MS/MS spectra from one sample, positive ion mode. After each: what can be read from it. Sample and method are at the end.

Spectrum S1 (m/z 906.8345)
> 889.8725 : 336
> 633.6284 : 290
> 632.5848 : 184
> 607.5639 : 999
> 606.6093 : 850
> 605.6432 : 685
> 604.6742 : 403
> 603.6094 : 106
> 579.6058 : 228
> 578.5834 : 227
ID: Best ion formula, uncertain: C57H110NO6+. The selected precursor is its M+2 isotope peak. Estimated probability 0.63. Retention 1739 s.

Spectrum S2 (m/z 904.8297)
> 887.8297 : 123 = C57H109NO5+•
> 633.6138 : 53 = C42H81O3+
> 631.6392 : 139 = C43H83O2+
> 607.6042 : 73
> 605.5875 : 999 = C40H77O3+
> 603.5948 : 592
> 591.6846 : 36
> 577.5873 : 105
> 575.6377 : 57
ID: Composition C57H110NO6+; not identified further. Likely class: Glycerolipids. This scan alone may not settle the call. Estimated probability 0.98. Retention 1746 s.

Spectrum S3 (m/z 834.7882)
> 816.8270 : 118
> 594.6445 : 133
> 566.6234 : 168 = C38H80NO+
> 538.5869 : 126
> 481.9379 : 76
> 430.4391 : 999 = C30H56N+
> 416.4234 : 121 = C29H54N+
> 402.4010 : 94
> 281.2265 : 88 = C21H29+
> 145.1023 : 76
ID: Best ion formula, uncertain: C53H104NO5+. This scan alone may not settle the call. Estimated probability 0.79. Retention 1735 s.
Possible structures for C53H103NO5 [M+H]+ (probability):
  3% CCCCCCCCCCCCCCCC(=O)OCCCCCCCCCCC=CCCCCCCCCCC(=O)NC(CO)C(O)CCCCCCCCCCCC
  3% CCCCCCCCCCCCCCCC(=O)OCCCCCCCCCCCC=CCCCCCCCC(=O)NC(CO)C(O)CCCCCCCCCCCCC
  3% CCCCCCCCCCCCCCCC(=O)OCCCCCCCCC=CCCCCCCCCCC(=O)NC(CO)C(O)CCCCCCCCCCCCCC
  3% CCCCCCCCCCCCCCCCCCCCCC(=O)OCCCCCCC=CCCCC(=O)NC(CO)C(O)CCCCCCCCCCCCCCCC
  88% none of these

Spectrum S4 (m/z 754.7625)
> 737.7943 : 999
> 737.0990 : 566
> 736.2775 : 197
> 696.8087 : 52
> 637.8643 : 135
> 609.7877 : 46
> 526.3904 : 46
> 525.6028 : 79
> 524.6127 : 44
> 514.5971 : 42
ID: Best ion formula, uncertain: C48H100NO4+. This scan alone may not settle the call. Retention 1761 s.

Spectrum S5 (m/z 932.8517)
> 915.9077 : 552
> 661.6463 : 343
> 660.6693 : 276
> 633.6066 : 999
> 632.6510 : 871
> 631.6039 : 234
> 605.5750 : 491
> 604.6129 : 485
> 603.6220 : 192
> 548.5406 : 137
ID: Composition C59H112NO6+; not identified further. Likely class: Glycerolipids. The selected precursor is its M+2 isotope peak. Estimated probability 0.94. Retention 1738 s.

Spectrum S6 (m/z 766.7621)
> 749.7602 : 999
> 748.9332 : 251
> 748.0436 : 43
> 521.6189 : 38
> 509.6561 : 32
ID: Best ion formula, uncertain: C49H100NO4+. Estimated probability 0.54. Retention 1737 s.

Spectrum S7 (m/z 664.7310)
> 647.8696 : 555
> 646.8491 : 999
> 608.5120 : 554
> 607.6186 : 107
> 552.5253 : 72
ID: Likely inorganic or metal-containing ion. Estimated probability 0.80. Retention 1755 s.

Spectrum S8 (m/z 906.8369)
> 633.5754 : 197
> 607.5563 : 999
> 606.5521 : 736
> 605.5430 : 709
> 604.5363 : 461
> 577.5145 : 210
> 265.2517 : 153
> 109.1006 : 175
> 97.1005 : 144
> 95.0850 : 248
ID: Composition C57H110NO6+; not identified further. The selected precursor is its M+2 isotope peak. Retention 1748 s.

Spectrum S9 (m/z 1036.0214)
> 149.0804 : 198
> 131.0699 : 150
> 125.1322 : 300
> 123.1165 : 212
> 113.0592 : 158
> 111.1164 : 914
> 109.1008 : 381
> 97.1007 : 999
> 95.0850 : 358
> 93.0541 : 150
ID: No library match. No formula scored well. Small ions: 131.0699 C6H11O3+, 125.1322 C9H17+, 123.1165 C9H15+, 111.1164 C8H15+, 109.1008 C8H13+, 97.1007 C7H13+, 95.0850 C7H11+, 93.0541 C3H9O3+. Retention 1740 s.

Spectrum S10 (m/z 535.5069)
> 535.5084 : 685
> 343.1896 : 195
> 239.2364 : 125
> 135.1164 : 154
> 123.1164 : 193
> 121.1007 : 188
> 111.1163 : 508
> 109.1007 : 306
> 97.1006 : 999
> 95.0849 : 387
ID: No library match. Ranked ion formulas (unconfirmed): C35H67O3+ (score 0.86, explains 91%). Under C35H67O3+: assigned ions: 239.2364 C16H31O+, 135.1164 C10H15+, 123.1164 C9H15+, 121.1007 C9H13+, 111.1163 C8H15+, 109.1007 C8H13+, 97.1006 C7H13+, 95.0849 C7H11+. Retention 1751 s.

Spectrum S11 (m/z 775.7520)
> 407.3657 : 999 = C30H47+
> 317.1778 : 415
> 191.1782 : 388 = C14H23+
> 189.1638 : 471 = C14H21+
> 135.1162 : 404 = C10H15+
> 123.1165 : 617 = C9H15+
> 111.1165 : 377 = C8H15+
> 109.1007 : 908 = C8H13+
> 97.1007 : 547 = C7H13+
> 95.0850 : 761 = C7H11+
ID: Best ion formula, uncertain: C51H99O4+. This ion alone may not settle the call. Estimated probability 0.59. Retention 1747 s.

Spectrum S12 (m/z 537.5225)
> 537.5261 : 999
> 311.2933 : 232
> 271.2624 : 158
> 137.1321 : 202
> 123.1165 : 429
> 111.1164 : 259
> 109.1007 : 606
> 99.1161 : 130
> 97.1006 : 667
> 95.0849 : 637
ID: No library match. Ranked ion formulas (unconfirmed): C35H69O3+ (score 0.83, explains 87%). The first would be C35H68O3 as [M+H]+. Under C35H69O3+: fragment formulas: 311.2933 C20H39O2+, 271.2624 C17H35O2+, 137.1321 C10H17+, 123.1165 C9H15+, 111.1164 C8H15+, 109.1007 C8H13+, 99.1161 C7H15+, 97.1006 C7H13+, 95.0849 C7H11+. Retention 1759 s.

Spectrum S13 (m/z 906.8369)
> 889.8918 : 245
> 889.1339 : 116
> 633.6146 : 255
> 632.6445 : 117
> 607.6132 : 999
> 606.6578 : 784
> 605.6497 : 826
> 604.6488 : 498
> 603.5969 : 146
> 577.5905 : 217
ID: Composition C57H110NO6+; not identified further. The selected precursor is its M+2 isotope peak. Retention 1749 s.

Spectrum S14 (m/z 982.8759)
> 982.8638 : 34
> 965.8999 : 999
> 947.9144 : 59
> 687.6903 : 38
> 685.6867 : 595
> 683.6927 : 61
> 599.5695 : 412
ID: Best ion formula, uncertain: C63H116NO6+. This scan alone may not settle the call. Retention 1743 s.

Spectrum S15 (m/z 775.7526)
> 758.6002 : 36
> 757.7279 : 140
> 717.6651 : 123
> 561.5837 : 38
> 547.5300 : 309
> 535.5084 : 999 = C35H67O3+
> 533.5086 : 168
> 521.4077 : 39
> 519.5950 : 47
> 407.3047 : 107
ID: Best ion formula, uncertain: C51H99O4+. This ion alone may not settle the call. Estimated probability 0.62. Retention 1757 s.

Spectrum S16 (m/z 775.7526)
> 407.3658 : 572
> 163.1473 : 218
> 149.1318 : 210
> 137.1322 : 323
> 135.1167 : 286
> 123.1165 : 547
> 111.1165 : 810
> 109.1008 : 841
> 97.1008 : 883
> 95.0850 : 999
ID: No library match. No formula scored well. Small ions: 163.1473 C12H19+, 149.1318 C11H17+, 137.1322 C10H17+, 135.1167 C10H15+, 123.1165 C9H15+, 111.1165 C8H15+, 109.1008 C8H13+, 97.1008 C7H13+, 95.0850 C7H11+. Retention 1757 s.

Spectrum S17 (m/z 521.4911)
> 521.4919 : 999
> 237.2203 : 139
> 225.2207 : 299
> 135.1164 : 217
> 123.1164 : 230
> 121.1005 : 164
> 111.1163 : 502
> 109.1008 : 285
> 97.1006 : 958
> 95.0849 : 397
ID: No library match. Ranked ion formulas (unconfirmed): C34H65O3+ (score 0.89, explains 100%). Under C34H65O3+: peaks explained: 237.2203 C16H29O+, 225.2207 C15H29O+, 135.1164 C10H15+, 123.1164 C9H15+, 121.1005 C9H13+, 111.1163 C8H15+, 109.1008 C8H13+, 97.1006 C7H13+, 95.0849 C7H11+. Retention 1734 s.

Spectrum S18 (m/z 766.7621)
> 748.7819 : 248
> 489.4530 : 225
> 291.2309 : 818 = C19H31O2+
> 247.2050 : 688 = C17H27O+
> 240.9445 : 200
> 223.1416 : 215
> 177.1084 : 239
> 149.1315 : 273 = C11H17+
> 133.0856 : 999
> 123.1167 : 194 = C9H15+
ID: Best ion formula, uncertain: C49H100NO4+. Estimated probability 0.55. Retention 1736 s.

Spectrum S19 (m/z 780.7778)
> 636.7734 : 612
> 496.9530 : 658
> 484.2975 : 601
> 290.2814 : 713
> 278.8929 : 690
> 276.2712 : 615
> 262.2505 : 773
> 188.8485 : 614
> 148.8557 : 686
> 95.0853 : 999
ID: Best ion formula, uncertain: C50H102NO4+. Retention 1757 s.

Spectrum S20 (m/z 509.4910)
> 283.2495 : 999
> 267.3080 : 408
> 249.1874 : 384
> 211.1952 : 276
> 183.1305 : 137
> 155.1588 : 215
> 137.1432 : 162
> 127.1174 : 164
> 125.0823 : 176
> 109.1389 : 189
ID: Best ion formula, uncertain: C33H65O3+. This scan alone may not settle the call. Much of the strong signal is not assigned to this ion. Retention 1754 s.

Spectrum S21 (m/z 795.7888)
> 664.7322 : 999 = C45H94NO+
> 289.2717 : 38
> 288.2682 : 58 = C20H34N+
> 132.1381 : 116 = C7H18NO+
ID: Best ion formula, uncertain: C50H103N2O4+. This ion alone may not settle the call. Estimated probability 0.58. Retention 1755 s.

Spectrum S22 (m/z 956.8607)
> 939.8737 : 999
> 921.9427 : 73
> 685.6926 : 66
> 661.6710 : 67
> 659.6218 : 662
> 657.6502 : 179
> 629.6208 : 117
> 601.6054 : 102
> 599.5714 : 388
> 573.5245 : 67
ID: Best ion formula, uncertain: C61H114NO6+. This scan alone may not settle the call. Retention 1748 s.

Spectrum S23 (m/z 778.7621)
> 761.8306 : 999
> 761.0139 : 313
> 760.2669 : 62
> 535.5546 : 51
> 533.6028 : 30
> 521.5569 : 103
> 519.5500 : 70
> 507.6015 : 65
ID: Best ion formula, uncertain: C50H100NO4+. This scan alone may not settle the call. Much of the strong signal is not assigned to this ion. Retention 1733 s.

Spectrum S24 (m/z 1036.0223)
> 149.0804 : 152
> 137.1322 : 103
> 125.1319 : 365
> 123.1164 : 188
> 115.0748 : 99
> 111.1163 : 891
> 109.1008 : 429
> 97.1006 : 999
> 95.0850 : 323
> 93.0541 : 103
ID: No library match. No formula scored well. Small ions: 137.1322 C10H17+, 125.1319 C9H17+, 123.1164 C9H15+, 111.1163 C8H15+, 109.1008 C8H13+, 97.1006 C7H13+, 95.0850 C7H11+, 93.0541 C3H9O3+. Retention 1751 s.

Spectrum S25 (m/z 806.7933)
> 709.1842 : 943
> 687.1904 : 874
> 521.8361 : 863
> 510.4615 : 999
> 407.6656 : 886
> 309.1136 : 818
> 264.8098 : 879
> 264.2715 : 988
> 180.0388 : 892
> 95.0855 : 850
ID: Best ion formula, uncertain: C52H104NO4+. Retention 1762 s.

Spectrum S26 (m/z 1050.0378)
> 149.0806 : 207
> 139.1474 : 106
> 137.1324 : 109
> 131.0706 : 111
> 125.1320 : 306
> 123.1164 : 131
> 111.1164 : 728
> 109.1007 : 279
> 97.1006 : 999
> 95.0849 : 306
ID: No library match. No formula scored well. Small ions: 139.1474 C10H19+, 137.1324 C10H17+, 131.0706 C6H11O3+, 125.1320 C9H17+, 123.1164 C9H15+, 111.1164 C8H15+, 109.1007 C8H13+, 97.1006 C7H13+, 95.0849 C7H11+. Retention 1749 s.

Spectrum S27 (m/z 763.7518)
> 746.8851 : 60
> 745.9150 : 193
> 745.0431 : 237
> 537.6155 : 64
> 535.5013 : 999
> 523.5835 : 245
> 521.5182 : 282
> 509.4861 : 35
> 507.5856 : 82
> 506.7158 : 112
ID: Best ion formula, uncertain: C50H99O4+. This scan alone may not settle the call. Retention 1759 s.

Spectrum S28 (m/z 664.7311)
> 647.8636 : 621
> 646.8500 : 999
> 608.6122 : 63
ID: Likely inorganic or metal-containing ion. This scan alone may not settle the call. Estimated probability 0.78. Retention 1734 s.

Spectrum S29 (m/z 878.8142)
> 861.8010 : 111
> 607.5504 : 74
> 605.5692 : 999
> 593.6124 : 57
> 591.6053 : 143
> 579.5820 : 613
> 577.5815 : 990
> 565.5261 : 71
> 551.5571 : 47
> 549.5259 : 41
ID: Best ion formula, uncertain: C55H108NO6+. Retention 1743 s.

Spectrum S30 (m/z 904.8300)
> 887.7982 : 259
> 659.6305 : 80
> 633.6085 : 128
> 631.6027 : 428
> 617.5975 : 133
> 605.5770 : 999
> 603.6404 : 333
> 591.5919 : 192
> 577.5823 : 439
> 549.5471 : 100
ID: Best ion formula, uncertain: C57H110NO6+. Retention 1736 s.

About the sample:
Source given for the study: soil microbial community
Instrument: LTQ Orbitrap Velos Pro
Study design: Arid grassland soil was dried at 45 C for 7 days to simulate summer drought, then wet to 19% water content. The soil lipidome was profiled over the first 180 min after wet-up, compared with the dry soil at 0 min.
Sample metadata: material: arid grassland soil; time: 30 min after wet-up; method: LC-MS/MS positive mode, reversed-phase lipidomics; treatment: rewetting with water to 19% gravimetric water
Project: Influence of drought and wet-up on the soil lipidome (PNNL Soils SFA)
Keywords: soil lipidomics, drought, wet-up
Repository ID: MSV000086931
